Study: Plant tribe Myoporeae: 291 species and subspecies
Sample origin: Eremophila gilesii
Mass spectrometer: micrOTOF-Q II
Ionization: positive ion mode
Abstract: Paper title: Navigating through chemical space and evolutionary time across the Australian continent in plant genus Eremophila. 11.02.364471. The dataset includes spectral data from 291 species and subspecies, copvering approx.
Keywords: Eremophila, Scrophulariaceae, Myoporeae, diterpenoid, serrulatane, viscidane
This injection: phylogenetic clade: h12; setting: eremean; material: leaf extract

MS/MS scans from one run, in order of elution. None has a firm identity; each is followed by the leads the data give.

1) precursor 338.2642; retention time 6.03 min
81.0670 ... 7%
93.0696 ... 14% (C7H9+)
95.0856 ... 6% (C7H11+)
107.0860 ... 13% (C8H11+)
109.0976 ... 8%
123.1168 ... 5%
133.1113 ... 7%
134.1056 ... 6%
137.0973 ... 9% (C9H13O+)
147.1133 ... 6%
177.0535 ... 21%
177.0847 ... 7%
180.1744 ... 100% (C12H22N+)
181.1741 ... 15%
Call: Best ion formula, uncertain: C20H36NO3+. This scan alone may not settle the call.

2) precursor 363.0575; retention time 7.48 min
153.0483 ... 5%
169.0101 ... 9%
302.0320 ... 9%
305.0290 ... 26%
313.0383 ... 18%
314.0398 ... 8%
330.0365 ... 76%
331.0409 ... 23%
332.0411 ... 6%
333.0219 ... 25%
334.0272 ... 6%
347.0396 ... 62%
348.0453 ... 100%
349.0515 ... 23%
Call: Likely metal adduct ion.

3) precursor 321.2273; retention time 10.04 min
69.0716 ... 18% (C5H9+)
79.0540 ... 30% (C6H7+)
81.0708 ... 19% (C6H9+)
91.0544 ... 14% (C7H7+)
93.0705 ... 43% (C7H9+)
95.0865 ... 66% (C7H11+)
105.0690 ... 14% (C8H9+)
107.0857 ... 19% (C8H11+)
109.1010 ... 20% (C8H13+)
119.0860 ... 15% (C9H11+)
121.1009 ... 52%
123.1152 ... 15%
139.1104 ... 100% (C9H15O+)
145.1020 ... 14% (C11H13+)
Call: Best ion formula, uncertain: C16H33O6+. This spectrum alone may not be enough to confirm it.

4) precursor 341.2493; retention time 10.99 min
81.0700 ... 56% (C6H9+)
93.0689 ... 59% (C7H9+)
95.0856 ... 62% (C7H11+)
97.1012 ... 35% (C7H13+)
107.0852 ... 61% (C8H11+)
109.1014 ... 74% (C8H13+)
121.1012 ... 50%
123.1173 ... 34%
133.1002 ... 44% (C10H13+)
135.1167 ... 100% (C10H15+)
145.1009 ... 35% (C11H13+)
147.1160 ... 43% (C11H15+)
149.1319 ... 32% (C11H17+)
305.2472 ... 55%
Call: Best ion formula, uncertain: C23H33O2+.

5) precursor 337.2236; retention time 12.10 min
81.0698 ... 65% (C6H9+)
93.0700 ... 71% (C7H9+)
95.0848 ... 100% (C7H11+)
105.0704 ... 50% (C8H9+)
107.0858 ... 78% (C8H11+)
109.1009 ... 73% (C8H13+)
119.0851 ... 50% (C9H11+)
121.1000 ... 65%
123.1157 ... 56%
135.1166 ... 59% (C10H15+)
147.1170 ... 86% (C11H15+)
149.1308 ... 56% (C11H17+)
161.1317 ... 47% (C12H17+)
175.1460 ... 49% (C13H19+)
Call: Best ion formula, uncertain: C17H29N4O3+. This spectrum alone may not be enough to confirm it.

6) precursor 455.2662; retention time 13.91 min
95.0839 ... 17% (C7H11+)
109.0990 ... 20%
121.1023 ... 16%
135.1166 ... 13% (C10H15+)
147.1171 ... 14% (C11H15+)
149.1291 ... 20%
165.1293 ... 12%
173.1314 ... 17% (C13H17+)
255.2099 ... 19% (C19H27+)
273.2247 ... 20%
301.2161 ... 59% (C20H29O2+)
302.2161 ... 15%
319.2289 ... 100% (C20H31O3+)
320.2328 ... 17%
Call: Best ion formula, uncertain: C24H39O8+.

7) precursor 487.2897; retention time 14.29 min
81.0680 ... 24% (C6H9+)
93.0694 ... 25% (C7H9+)
95.0852 ... 23% (C7H11+)
109.1014 ... 37% (C8H13+)
121.1013 ... 23%
123.1163 ... 25%
133.1020 ... 25% (C10H13+)
147.0425 ... 48% (C9H7O2+)
161.1320 ... 31% (C12H17+)
245.1504 ... 25%
255.2109 ... 24% (C19H27+)
301.2161 ... 83%
302.2169 ... 32%
319.2247 ... 100% (C20H31O3+)
Call: Best ion formula, uncertain: C25H43O9+.

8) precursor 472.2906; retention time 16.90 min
109.1019 ... 6% (C8H13+)
123.1156 ... 5%
147.1234 ... 5%
159.1189 ... 4%
199.1419 ... 4%
255.2129 ... 9% (C19H27+)
265.1922 ... 5%
273.2172 ... 10%
283.2039 ... 6%
301.2149 ... 30%
302.2183 ... 7%
319.2259 ... 100% (C20H31O3+)
320.2293 ... 18%
321.2330 ... 6%
Call: Best ion formula, uncertain: C24H42NO8+. Another ion of the same compound would help confirm this.

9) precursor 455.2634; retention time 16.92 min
81.0697 ... 18% (C6H9+)
109.1018 ... 15% (C8H13+)
121.1030 ... 13%
133.0989 ... 18%
135.1169 ... 14% (C10H15+)
149.1309 ... 15% (C11H17+)
161.1339 ... 17% (C12H17+)
187.1471 ... 15% (C14H19+)
189.1589 ... 16%
273.2214 ... 23% (C19H29O+)
283.2081 ... 18%
301.2136 ... 67% (C20H29O2+)
302.2174 ... 20%
319.2262 ... 100% (C20H31O3+)
Call: Best ion formula, uncertain: C24H39O8+.

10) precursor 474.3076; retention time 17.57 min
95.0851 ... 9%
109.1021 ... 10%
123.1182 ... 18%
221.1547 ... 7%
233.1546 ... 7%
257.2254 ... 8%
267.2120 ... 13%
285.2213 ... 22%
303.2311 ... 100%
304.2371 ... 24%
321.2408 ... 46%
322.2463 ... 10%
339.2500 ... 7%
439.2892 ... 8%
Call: Best ion formula, uncertain: C24H44NO8+. Another ion of the same compound would help confirm this. Some main peaks are unassigned, so the spectrum may be mixed.

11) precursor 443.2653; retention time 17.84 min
81.0695 ... 16% (C6H9+)
95.0861 ... 29% (C7H11+)
105.0346 ... 41% (C7H5O+)
109.1014 ... 26% (C8H13+)
121.1025 ... 24%
123.1171 ... 34%
147.1182 ... 24% (C11H15+)
149.1316 ... 19% (C11H17+)
161.1325 ... 21% (C12H17+)
175.1451 ... 24%
187.1487 ... 17% (C14H19+)
285.2175 ... 41%
303.2337 ... 100% (C20H31O2+)
304.2350 ... 25%
Call: Best ion formula, uncertain: C23H39O8+.

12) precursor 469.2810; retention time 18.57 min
95.0868 ... 20% (C7H11+)
103.0569 ... 9%
121.1039 ... 12%
123.1163 ... 18%
131.0490 ... 100% (C9H7O+)
132.0569 ... 11%
149.1300 ... 9%
161.1281 ... 12%
187.1479 ... 10% (C14H19+)
201.1635 ... 12% (C15H21+)
285.2194 ... 19% (C20H29O+)
303.2333 ... 51% (C20H31O2+)
304.2336 ... 11%
321.2383 ... 28% (C20H33O3+)
Call: Best ion formula, uncertain: C25H41O8+.
